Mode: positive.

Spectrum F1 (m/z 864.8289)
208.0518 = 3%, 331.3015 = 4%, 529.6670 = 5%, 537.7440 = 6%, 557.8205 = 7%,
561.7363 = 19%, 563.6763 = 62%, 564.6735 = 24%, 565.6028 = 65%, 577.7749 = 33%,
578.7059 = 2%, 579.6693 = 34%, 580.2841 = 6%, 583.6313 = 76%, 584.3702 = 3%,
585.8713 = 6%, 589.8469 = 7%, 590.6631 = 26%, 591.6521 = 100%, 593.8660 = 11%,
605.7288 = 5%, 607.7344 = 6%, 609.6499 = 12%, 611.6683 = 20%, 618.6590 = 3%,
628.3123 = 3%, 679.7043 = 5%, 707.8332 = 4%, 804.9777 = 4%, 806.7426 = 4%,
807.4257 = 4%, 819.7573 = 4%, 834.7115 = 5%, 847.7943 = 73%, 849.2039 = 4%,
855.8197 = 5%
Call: Best ion formula, uncertain: C55H108NO5+. The selected precursor is its M+2 isotope peak. tR 29.4 min.

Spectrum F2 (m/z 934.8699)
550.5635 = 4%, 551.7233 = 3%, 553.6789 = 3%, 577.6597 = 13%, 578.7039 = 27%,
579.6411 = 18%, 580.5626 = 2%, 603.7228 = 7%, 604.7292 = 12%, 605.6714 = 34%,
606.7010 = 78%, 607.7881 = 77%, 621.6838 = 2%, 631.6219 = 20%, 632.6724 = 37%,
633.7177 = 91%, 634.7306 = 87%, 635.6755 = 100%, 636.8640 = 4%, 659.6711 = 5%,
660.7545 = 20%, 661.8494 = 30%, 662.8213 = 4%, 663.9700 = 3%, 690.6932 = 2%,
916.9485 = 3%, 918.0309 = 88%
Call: Best ion formula, uncertain: C59H114NO6+. The selected precursor is its M+2 isotope peak. tR 29.7 min.

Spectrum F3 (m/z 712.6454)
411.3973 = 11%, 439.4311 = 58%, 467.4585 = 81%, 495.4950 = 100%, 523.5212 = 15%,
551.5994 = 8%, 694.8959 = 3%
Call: Composition C43H86NO6+; not identified further. This scan alone may not settle the call. tR 26.3 min.

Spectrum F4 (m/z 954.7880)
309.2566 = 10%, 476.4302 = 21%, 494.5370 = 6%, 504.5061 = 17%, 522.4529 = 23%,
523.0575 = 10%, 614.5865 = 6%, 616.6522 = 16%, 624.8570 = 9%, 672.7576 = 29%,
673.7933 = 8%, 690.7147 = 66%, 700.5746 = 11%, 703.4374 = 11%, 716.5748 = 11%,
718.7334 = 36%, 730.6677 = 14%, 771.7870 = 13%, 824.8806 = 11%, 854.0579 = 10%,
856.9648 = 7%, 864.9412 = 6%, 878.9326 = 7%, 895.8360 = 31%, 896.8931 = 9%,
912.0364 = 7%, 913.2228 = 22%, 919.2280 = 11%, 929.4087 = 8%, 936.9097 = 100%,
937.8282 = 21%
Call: Best ion formula, uncertain: C56H109NO8P+. tR 26.5 min.

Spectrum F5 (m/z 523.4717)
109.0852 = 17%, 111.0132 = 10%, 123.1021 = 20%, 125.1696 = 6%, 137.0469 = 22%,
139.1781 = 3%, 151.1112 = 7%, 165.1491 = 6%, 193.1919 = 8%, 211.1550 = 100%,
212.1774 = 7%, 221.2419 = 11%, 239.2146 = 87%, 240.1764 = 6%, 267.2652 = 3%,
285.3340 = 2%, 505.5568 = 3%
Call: Composition C33H63O4+; not identified further. This scan alone may not settle the call. Much of the strong signal is not assigned to this ion. tR 28.0 min.

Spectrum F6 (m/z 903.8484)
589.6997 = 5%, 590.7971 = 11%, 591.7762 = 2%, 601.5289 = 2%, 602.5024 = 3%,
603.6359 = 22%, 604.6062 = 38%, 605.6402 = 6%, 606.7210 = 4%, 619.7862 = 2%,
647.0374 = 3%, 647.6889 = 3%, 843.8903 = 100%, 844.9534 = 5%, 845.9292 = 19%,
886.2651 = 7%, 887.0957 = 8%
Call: Best ion formula, uncertain: C57H111N2O5+. Another ion of the same compound would help confirm this. Much of the strong signal is not assigned to this ion. tR 29.4 min.

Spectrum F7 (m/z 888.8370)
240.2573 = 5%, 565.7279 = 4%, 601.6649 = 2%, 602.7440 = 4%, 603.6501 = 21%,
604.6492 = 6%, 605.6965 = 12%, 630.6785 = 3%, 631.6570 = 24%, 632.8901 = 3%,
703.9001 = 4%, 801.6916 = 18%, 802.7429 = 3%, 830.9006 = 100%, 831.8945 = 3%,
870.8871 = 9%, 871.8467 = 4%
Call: Best ion formula, uncertain: C57H110NO5+. Another ion of the same compound would help confirm this. tR 30.0 min.

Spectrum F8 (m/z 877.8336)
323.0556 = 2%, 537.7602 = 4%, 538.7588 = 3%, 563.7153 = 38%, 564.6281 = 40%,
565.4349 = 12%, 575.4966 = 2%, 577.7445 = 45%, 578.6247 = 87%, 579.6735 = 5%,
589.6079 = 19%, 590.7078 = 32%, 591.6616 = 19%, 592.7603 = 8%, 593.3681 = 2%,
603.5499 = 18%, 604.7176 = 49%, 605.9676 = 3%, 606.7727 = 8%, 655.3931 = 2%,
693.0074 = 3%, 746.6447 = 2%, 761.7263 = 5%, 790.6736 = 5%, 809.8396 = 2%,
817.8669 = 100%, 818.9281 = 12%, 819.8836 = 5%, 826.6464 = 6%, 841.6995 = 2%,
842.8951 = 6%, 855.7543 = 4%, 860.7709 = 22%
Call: Best ion formula, uncertain: C55H109N2O5+. Another ion of the same compound would help confirm this. tR 29.6 min.

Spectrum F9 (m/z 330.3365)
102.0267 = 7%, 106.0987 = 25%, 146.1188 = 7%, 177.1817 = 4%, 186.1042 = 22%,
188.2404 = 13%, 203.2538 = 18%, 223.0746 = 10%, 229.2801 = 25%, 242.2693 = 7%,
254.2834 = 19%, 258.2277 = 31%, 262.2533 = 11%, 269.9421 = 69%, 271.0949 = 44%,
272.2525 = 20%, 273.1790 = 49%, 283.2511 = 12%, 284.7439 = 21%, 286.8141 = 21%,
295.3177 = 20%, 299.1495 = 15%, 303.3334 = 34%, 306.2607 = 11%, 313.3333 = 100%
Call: Composition C20H44NO2+; not identified further. Much of the strong signal is not assigned to this ion. tR 28.3 min.

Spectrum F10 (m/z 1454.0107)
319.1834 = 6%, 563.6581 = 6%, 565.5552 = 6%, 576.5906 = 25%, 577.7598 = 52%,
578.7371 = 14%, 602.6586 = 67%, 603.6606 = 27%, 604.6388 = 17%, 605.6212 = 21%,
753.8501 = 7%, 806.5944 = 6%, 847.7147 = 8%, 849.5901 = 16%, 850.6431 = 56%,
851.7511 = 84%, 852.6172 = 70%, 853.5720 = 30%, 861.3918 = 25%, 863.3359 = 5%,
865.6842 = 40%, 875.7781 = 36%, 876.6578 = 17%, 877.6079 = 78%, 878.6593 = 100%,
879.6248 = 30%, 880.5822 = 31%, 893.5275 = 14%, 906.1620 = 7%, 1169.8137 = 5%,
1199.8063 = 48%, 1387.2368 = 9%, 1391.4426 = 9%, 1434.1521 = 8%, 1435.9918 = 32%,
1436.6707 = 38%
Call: Best ion formula, uncertain: C81H147O17P2+. Another ion of the same compound would help confirm this. Much of the strong signal is not assigned to this ion. tR 25.2 min.

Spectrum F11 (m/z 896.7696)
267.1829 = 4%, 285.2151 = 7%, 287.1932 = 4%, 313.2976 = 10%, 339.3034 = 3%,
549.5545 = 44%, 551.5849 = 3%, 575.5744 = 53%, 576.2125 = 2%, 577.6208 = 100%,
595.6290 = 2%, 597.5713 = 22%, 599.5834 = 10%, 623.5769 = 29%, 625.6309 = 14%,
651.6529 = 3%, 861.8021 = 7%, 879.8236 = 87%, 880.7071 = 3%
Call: Best ion formula, uncertain: C57H102NO6+. tR 27.5 min.

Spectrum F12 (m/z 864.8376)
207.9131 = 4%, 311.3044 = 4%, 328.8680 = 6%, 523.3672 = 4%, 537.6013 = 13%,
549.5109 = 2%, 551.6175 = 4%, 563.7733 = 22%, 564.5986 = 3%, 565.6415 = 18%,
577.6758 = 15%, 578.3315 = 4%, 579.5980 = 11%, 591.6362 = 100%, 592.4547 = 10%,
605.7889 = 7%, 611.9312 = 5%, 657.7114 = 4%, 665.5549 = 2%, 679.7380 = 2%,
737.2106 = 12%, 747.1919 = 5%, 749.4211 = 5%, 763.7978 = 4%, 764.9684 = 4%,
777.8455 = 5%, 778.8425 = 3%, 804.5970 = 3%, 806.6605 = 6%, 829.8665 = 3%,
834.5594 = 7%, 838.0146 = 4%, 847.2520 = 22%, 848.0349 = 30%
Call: Best ion formula, uncertain: C55H110NO5+. tR 30.2 min.

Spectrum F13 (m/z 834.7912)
240.2753 = 24%, 549.5350 = 6%, 551.6142 = 12% = C38H79O+, 577.6155 = 100%, 578.5527 = 2%,
747.5944 = 2%
Call: Best ion formula, uncertain: C53H104NO5+. tR 29.3 min.

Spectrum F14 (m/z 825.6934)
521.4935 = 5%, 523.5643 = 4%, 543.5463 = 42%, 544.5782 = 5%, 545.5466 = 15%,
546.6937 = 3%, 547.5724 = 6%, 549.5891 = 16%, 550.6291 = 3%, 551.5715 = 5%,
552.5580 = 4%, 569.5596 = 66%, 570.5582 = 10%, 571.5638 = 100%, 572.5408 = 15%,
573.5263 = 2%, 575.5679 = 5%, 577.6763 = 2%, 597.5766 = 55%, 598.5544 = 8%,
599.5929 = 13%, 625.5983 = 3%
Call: Composition C51H94NaO6+; not identified further. This scan alone may not settle the call. tR 27.5 min.

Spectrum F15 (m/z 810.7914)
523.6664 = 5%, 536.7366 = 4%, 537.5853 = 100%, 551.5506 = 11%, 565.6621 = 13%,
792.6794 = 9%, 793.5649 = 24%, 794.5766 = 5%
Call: Best ion formula, uncertain: C51H104NO5+. This scan alone may not settle the call. tR 29.5 min.

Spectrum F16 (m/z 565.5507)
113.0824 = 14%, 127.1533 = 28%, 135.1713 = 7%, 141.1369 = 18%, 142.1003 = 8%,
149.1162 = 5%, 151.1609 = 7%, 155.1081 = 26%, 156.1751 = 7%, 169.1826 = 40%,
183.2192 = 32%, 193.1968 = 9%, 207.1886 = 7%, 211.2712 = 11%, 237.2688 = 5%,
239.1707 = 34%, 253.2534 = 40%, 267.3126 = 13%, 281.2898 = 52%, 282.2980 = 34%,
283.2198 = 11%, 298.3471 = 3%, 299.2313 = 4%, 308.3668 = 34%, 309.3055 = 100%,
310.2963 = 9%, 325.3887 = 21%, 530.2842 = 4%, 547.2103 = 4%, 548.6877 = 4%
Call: Fragments with one fitting formula: 156.1751 C10H22N+, 113.0824 C4H9N4+. tR 29.6 min.

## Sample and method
Organism: Homo sapiens
Instrument: LTQ Orbitrap Velos
Study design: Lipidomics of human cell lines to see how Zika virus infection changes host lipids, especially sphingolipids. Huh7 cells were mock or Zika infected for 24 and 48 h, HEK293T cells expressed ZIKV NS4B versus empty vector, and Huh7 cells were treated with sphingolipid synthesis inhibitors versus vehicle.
Material: cultured cells (lipid extract)
Genotype: ZIKV NS4B expression
Method: positive ion mode lipidomics, LC-MS/MS
Strain: HEK293T cell line
Title: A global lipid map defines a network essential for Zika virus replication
Tags: lipidomics, Zika virus
Accession: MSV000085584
